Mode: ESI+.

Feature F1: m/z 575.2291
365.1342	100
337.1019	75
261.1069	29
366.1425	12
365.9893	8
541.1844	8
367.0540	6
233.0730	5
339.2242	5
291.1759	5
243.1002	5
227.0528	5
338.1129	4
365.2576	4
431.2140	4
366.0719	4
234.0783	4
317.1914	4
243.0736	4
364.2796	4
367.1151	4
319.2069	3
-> Tentative composition C31H36NaO9+. This scan alone may not settle the call. Estimated probability 0.73. RT 108 s.
Fragment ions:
  431.2140 C26H32NaO4+
  337.1019 C18H18NaO5+
  291.1759 C21H23O+
  261.1069 C13H18NaO4+

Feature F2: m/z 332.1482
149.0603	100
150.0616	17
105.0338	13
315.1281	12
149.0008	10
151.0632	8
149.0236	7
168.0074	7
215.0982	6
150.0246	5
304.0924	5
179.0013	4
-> Composition C18H22NO5+; not identified further. This scan alone may not settle the call. Estimated probability 0.96. RT 153 s.
Fragment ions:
  149.0603 C9H9O2+
  149.0236 C8H5O3+
  105.0338 C7H5O+
Ranked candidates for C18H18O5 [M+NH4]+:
  Diethylene glycol dibenzoate, O=C(OCCOCCOC(=O)c1ccccc1)c1ccccc1, p=0.30
  none of these, p=0.70

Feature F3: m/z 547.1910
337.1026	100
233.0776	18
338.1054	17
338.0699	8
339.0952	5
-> Formula candidates: C26H31N2O11+ 0.16. RT 89 s.

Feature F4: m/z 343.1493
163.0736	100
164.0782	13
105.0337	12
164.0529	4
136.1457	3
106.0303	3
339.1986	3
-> Likely Di(propylene glycol) dibenzoate, CC(COCC(C)OC(=O)c1ccccc1)OC(=O)c1ccccc1 or a close isomer (C20H22O5, [M+H]+). Likely class: Benzene and substituted derivatives. This scan alone may not settle the call. Estimated probability 0.78. RT 118 s.
Fragment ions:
  163.0736 C10H11O2+
  105.0337 C7H5O+
Ranked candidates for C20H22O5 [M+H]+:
  Di(propylene glycol) dibenzoate, CC(COCC(C)OC(=O)c1ccccc1)OC(=O)c1ccccc1, p=0.35
  2-(2-benzoyloxypropoxy)propyl benzoate, CC(COC(=O)c1ccccc1)OCC(C)OC(=O)c1ccccc1, p=0.08
  3-(3-benzoyloxypropoxy)propyl benzoate, O=C(OCCCOCCCOC(=O)c1ccccc1)c1ccccc1, p=0.07
  2-(1-benzoyloxypropan-2-yloxy)propyl benzoate, CC(COC(=O)c1ccccc1)OC(C)COC(=O)c1ccccc1, p=0.06
  none of these, p=0.44

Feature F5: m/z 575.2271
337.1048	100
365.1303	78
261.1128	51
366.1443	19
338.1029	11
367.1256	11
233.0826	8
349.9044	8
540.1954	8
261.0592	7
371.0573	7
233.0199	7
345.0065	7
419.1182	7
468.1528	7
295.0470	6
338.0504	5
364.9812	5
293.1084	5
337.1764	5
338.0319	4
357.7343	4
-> C31H36NaO9+; most likely C31H36O9 as [M+Na]+. No structure assigned. Estimated probability 0.76. RT 147 s.
Fragment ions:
  295.0470 C13H11O8+
  261.1128 C15H17O4+
  233.0826 C13H13O4+

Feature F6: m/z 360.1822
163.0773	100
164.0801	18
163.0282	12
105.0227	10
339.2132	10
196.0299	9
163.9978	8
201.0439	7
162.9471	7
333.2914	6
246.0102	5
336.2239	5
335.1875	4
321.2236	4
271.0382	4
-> Composition C20H26NO5+; not identified further. This scan alone may not settle the call. Much of the strong signal is not assigned to this ion. RT 92 s.

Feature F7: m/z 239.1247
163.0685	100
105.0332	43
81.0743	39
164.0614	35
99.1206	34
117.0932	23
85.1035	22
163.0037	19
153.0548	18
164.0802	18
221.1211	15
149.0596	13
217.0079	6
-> Tentative composition C13H19O4+. This scan alone may not settle the call. Much of the strong signal is not assigned to this ion. RT 136 s.

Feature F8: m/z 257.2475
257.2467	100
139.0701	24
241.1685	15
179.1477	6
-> Tentative composition C16H33O2+. RT 166 s.

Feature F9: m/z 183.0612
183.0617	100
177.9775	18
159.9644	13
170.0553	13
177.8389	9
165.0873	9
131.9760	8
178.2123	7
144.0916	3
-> Likely inorganic or metal-containing ion. This scan alone may not settle the call. Estimated probability 0.74. RT 164 s.

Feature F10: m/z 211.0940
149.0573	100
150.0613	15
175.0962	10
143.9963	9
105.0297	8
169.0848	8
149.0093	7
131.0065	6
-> Tentative composition C11H15O4+. This scan alone may not settle the call. Much of the strong signal is not assigned to this ion. RT 121 s.

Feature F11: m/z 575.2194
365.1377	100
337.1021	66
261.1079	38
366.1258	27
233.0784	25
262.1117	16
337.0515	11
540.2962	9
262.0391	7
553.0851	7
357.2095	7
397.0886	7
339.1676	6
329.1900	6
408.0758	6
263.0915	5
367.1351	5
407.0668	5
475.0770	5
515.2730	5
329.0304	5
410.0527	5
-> C31H36NaO9+; most likely C31H36O9 as [M+Na]+. No structure assigned. Estimated probability 0.74. RT 150 s.
Fragment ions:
  339.1676 C14H27O9+
  337.1021 C18H18NaO5+
  261.1079 C13H18NaO4+

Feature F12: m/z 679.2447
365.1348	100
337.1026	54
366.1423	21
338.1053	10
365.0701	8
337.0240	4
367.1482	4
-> Formula candidates: C29H43O18+ 0.24. RT 156 s.

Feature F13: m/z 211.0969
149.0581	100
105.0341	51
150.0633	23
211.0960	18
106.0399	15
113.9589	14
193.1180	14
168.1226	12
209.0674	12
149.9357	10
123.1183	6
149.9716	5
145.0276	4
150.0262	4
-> [M+H]+ of C11H14O4, probably 2-(2-Hydroxyethoxy)ethyl benzoate, O=C(OCCOCCO)c1ccccc1. Likely class: Benzene and substituted derivatives. This scan alone may not settle the call. Estimated probability 0.74. RT 154 s.
Fragment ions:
  211.0960 C11H15O4+ precursor
  149.0581 C9H9O2+ (piece *CCOC(=O)c1ccccc1)
  123.1183 C9H15+
  105.0341 C7H5O+ benzoyl
Ranked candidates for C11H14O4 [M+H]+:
  2-(2-Hydroxyethoxy)ethyl benzoate, O=C(OCCOCCO)c1ccccc1, p=0.74
  none of these, p=0.26

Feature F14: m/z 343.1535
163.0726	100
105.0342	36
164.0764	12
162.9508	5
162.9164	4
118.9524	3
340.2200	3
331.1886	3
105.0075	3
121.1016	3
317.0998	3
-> Composition C20H23O5+; not identified further. This scan alone may not settle the call. Much of the strong signal is not assigned to this ion. RT 182 s.

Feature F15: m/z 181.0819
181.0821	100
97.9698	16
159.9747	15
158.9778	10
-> Tentative composition C8H14NaO3+. Another ion of the same compound would help confirm this. RT 97 s.

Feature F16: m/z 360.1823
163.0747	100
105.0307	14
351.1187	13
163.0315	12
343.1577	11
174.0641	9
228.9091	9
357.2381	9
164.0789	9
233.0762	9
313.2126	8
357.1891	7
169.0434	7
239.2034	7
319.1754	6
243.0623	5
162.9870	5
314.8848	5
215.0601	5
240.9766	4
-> Tentative composition C20H26NO5+. This scan alone may not settle the call. Estimated probability 0.78. RT 141 s.
Fragment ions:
  343.1577 C20H23O5+
  243.0623 C14H11O4+
  163.0747 C10H11O2+

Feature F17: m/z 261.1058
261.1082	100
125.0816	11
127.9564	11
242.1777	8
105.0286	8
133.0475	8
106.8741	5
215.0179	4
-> Composition C13H18NaO4+; not identified further. Another ion of the same compound would help confirm this. RT 89 s.

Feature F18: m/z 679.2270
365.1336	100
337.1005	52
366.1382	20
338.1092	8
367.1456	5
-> Formula candidates: C26H39N4O17+ 0.17. RT 92 s.

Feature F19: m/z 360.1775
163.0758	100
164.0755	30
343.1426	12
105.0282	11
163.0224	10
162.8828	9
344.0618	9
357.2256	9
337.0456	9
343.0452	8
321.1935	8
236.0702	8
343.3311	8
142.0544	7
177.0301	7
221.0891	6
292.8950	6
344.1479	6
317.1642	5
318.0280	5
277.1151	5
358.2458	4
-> Tentative composition C20H26NO5+. This scan alone may not settle the call. Estimated probability 0.81. RT 168 s.
Fragment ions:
  163.0758 C10H11O2+

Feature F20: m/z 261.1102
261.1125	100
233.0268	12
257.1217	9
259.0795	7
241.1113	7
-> Composition C13H18NaO4+; not identified further. Another ion of the same compound would help confirm this. RT 153 s.

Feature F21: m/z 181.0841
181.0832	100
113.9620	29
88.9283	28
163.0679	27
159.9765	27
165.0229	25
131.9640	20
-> Tentative composition C8H14NaO3+. Another ion of the same compound would help confirm this. Much of the strong signal is not assigned to this ion. RT 99 s.

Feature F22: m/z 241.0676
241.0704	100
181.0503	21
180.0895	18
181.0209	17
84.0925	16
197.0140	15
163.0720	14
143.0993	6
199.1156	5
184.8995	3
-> Tentative composition C9H14NaO6+. This scan alone may not settle the call. RT 174 s.

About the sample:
Instrument: maXis
Study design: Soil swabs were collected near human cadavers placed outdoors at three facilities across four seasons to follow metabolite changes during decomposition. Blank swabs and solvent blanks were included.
Run type: blank
Method: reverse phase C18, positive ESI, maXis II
Data set: Postmortem interval prediction using metabolomics - Soil samples during body decomposition
